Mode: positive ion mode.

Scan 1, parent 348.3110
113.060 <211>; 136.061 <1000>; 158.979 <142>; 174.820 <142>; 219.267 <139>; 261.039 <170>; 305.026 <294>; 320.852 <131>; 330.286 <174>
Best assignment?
Precursor loses C5H7NO3 to 219.267. Low-mass fragments fit 113.060 C6H9O2+. Retention 23.2 min.

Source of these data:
Organism: Homo sapiens
Instrument: LTQ Orbitrap Velos
Material: cultured lung cells, lipid extract
Strain: Calu-3
Time: 48 h
Method: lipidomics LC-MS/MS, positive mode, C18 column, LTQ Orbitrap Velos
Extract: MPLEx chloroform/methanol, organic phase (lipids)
Treatment: mock infection
Project: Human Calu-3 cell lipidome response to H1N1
